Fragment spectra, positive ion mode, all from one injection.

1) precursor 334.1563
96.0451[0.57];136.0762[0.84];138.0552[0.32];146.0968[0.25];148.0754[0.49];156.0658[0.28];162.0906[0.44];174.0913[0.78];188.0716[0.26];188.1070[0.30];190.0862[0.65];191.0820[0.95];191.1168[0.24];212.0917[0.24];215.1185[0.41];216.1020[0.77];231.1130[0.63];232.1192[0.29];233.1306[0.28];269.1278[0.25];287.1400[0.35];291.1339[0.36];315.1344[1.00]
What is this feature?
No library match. Candidate ion formulas, none certain: C20H20N3O2+, score 0.23. RT 246 s. Energy setting: 20.

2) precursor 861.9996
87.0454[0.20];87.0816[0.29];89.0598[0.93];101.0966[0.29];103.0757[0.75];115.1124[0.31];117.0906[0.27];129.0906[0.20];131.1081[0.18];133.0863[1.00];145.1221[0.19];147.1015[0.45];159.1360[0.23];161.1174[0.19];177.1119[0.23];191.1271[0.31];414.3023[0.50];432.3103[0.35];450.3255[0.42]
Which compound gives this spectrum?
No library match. Formula: undetermined. Small ions: 89.0598 C4H9O2+, 87.0454 C4H7O2+. Commonly read as 89.0598 (polyethylene glycol unit), though other structures fit. The spectrum may be mixed. RT 246 s. Energy setting: 20.

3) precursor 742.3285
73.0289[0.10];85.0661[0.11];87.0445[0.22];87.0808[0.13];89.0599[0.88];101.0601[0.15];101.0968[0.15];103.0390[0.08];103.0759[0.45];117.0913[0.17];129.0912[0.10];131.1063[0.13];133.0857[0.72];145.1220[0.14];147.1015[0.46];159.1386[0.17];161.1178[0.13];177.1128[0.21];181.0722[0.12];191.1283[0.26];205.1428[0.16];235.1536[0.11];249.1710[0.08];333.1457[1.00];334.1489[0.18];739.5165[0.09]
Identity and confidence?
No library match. Candidate ion formulas, none certain: C35H52NO16+, score 0.24. Small ions: 103.0390 C4H7O3+, 89.0599 C4H9O2+, 87.0445 C4H7O2+, 73.0289 C3H5O2+. Commonly read as 89.0599 (polyethylene glycol unit), though other structures fit. The spectrum may be mixed. RT 247 s. Energy setting: 20.

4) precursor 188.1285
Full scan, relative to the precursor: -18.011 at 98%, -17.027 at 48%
95.0869[0.90] [C7H11+ (loss of C2H7NO3)];107.0862[1.00] [C8H11+ (loss of CH7NO3)]
Which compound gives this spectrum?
The ion is C9H18NO3+. A better scan would help confirm this. Estimated probability 0.97. RT 247 s. Energy setting: 20.

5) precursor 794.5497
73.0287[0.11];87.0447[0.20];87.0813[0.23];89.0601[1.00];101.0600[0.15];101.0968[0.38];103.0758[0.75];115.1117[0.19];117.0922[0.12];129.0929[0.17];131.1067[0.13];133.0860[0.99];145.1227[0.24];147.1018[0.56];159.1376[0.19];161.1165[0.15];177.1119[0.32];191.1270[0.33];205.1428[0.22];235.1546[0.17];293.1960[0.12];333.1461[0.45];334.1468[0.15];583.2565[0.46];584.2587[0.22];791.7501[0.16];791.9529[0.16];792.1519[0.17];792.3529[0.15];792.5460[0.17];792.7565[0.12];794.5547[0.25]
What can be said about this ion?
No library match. Formula: undetermined. Small ions: 129.0929 C7H13O2+, 89.0601 C4H9O2+, 87.0447 C4H7O2+, 73.0287 C3H5O2+. Commonly read as 89.0601 (polyethylene glycol unit), though other structures fit. The spectrum may be mixed. RT 248 s. Energy setting: 20.

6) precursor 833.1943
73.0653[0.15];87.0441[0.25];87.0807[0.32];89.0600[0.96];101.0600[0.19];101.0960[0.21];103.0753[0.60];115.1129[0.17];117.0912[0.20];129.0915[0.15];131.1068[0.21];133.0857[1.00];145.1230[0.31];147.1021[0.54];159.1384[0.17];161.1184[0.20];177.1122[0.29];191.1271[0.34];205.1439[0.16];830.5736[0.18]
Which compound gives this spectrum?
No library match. Formula: undetermined. Small ions: 89.0600 C4H9O2+, 87.0441 C4H7O2+. Commonly read as 89.0600 (polyethylene glycol unit), though other structures fit. The spectrum may be mixed. RT 248 s. Energy setting: 20.

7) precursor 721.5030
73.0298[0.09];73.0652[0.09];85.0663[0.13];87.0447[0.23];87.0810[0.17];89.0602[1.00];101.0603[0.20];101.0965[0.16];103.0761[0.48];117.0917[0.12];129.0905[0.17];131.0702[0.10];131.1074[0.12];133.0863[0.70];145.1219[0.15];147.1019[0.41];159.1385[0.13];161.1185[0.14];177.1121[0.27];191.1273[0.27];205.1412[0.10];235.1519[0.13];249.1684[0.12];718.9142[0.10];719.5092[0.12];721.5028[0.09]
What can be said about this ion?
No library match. Candidate ion formulas, none certain: C38H74O10P+, score 0.32; C40H69N2O9+, score 0.10. Small ions: 89.0602 C4H9O2+, 87.0447 C4H7O2+, 73.0298 C3H5O2+. Commonly read as 89.0602 (polyethylene glycol unit), though other structures fit. The spectrum may be mixed. RT 249 s. Energy setting: 20.

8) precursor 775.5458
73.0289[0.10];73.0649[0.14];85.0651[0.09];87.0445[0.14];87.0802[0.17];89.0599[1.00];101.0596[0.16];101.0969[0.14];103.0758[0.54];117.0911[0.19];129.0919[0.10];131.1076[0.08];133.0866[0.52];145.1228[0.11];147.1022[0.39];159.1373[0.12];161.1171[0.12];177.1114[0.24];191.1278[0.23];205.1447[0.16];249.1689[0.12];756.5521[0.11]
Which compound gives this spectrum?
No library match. Formula: undetermined. Small ions: 89.0599 C4H9O2+, 87.0445 C4H7O2+, 73.0289 C3H5O2+. Commonly read as 89.0599 (polyethylene glycol unit), though other structures fit. The spectrum may be mixed. RT 250 s. Energy setting: 20.

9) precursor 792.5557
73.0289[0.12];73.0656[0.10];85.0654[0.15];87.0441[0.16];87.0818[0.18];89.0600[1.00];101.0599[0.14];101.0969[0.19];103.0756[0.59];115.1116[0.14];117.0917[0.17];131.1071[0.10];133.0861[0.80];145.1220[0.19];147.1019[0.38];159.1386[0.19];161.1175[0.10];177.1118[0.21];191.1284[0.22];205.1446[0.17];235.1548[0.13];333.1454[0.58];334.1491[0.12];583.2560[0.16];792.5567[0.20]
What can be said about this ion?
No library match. Formula: undetermined. Small ions: 89.0600 C4H9O2+, 87.0441 C4H7O2+, 73.0289 C3H5O2+. Commonly read as 89.0600 (polyethylene glycol unit), though other structures fit. The spectrum may be mixed. RT 251 s. Energy setting: 20.

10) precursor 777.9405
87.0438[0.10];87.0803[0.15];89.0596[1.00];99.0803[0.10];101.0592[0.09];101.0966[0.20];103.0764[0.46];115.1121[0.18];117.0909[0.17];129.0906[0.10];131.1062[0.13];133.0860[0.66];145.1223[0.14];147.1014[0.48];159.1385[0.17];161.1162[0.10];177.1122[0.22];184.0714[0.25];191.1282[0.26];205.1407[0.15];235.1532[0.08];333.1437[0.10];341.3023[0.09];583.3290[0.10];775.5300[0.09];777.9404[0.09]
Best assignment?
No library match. Formula: undetermined. Small ions: 89.0596 C4H9O2+, 87.0438 C4H7O2+. Commonly read as 89.0596 (polyethylene glycol unit), though other structures fit. The spectrum may be mixed. RT 252 s. Energy setting: 20.

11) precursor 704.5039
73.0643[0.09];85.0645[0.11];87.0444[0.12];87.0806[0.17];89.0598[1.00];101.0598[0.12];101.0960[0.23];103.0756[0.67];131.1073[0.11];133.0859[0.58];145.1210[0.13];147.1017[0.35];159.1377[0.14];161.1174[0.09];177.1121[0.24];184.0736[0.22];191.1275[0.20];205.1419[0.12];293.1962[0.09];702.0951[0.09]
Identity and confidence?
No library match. Formula: undetermined. Small ions: 89.0598 C4H9O2+, 87.0444 C4H7O2+. Commonly read as 89.0598 (polyethylene glycol unit), though other structures fit. The spectrum may be mixed. RT 253 s. Energy setting: 20.

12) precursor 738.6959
73.0645[0.11] [C4H9O+];85.0647[0.09] [C5H9O+];87.0439[0.20] [C4H7O2+];87.0809[0.18] [C5H11O+];89.0601[1.00];101.0610[0.13] [C5H9O2+];101.0957[0.17] [C6H13O+];103.0756[0.45] [C5H11O2+];115.1118[0.11] [C7H15O+];117.0908[0.16] [C6H13O2+];129.0927[0.09] [C7H13O2+];131.1062[0.11] [C7H15O2+];133.0860[0.65];143.1059[0.09] [C8H15O2+];145.1228[0.11] [C8H17O2+];147.1013[0.37] [C7H15O3+];159.1370[0.14] [C9H19O2+];161.1168[0.11] [C8H17O3+];177.1126[0.22];191.1274[0.22] [C9H19O4+];205.1427[0.11] [C10H21O4+];301.1182[0.39];302.1207[0.11];333.1461[0.23];736.1201[0.08];736.3179[0.09];736.5207[0.15];736.7137[0.10];736.9150[0.15];737.1147[0.09]
Identity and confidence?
Tentative composition C46H92NO5+. Estimated probability 0.52. The spectrum may be mixed. RT 253 s. Energy setting: 20.

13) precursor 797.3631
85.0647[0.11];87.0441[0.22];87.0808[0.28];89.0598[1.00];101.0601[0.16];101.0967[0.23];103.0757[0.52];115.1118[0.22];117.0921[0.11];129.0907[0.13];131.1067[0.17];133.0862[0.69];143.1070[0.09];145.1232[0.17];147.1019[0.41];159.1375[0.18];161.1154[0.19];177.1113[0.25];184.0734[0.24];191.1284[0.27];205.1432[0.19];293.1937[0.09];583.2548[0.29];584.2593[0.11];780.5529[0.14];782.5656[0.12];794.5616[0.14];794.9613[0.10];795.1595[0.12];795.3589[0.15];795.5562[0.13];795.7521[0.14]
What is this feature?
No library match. Formula: undetermined. Small ions: 89.0598 C4H9O2+, 87.0441 C4H7O2+. Commonly read as 89.0598 (polyethylene glycol unit), though other structures fit. The spectrum may be mixed. RT 254 s. Energy setting: 20.

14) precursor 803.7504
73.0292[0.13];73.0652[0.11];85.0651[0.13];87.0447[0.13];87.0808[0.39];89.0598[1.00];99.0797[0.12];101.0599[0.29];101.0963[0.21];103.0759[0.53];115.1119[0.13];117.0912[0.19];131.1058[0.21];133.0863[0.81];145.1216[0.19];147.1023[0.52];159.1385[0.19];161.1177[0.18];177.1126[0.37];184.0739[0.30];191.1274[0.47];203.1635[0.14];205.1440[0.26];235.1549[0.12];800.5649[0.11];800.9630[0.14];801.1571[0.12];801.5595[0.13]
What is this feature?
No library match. Formula: undetermined. Small ions: 89.0598 C4H9O2+, 87.0447 C4H7O2+, 73.0292 C3H5O2+. Commonly read as 89.0598 (polyethylene glycol unit), though other structures fit. The spectrum may be mixed. RT 254 s. Energy setting: 20.

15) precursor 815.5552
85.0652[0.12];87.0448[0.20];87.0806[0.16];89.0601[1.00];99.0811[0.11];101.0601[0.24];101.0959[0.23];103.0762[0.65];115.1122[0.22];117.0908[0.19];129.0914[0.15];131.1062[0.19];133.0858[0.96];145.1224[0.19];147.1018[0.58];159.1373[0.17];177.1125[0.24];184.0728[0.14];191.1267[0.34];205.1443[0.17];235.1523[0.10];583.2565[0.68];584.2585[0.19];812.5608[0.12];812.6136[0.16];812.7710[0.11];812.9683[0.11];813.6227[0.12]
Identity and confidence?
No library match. Formula: undetermined. Small ions: 89.0601 C4H9O2+, 87.0448 C4H7O2+. Commonly read as 89.0601 (polyethylene glycol unit), though other structures fit. The spectrum may be mixed. RT 255 s. Energy setting: 20.

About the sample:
Organism: Homo sapiens
MS platform: Bruker Impact II QqTOF
Preparation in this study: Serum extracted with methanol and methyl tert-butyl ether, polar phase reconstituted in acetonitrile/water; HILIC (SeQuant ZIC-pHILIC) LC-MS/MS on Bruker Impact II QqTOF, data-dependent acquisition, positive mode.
Study design: Serum metabolomics of adults with NAFLD-related cirrhosis, grouped as compensated or decompensated at baseline. The study asks whether serum metabolic signatures support gut microbial signatures of hepatic decompensation.
Method: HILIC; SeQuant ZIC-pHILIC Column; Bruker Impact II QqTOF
Material: serum
Clinical group: compensated NAFLD-related cirrhosis
Run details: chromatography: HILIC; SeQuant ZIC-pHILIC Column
Dataset: Cirrhosis-related metabolomics study
Repository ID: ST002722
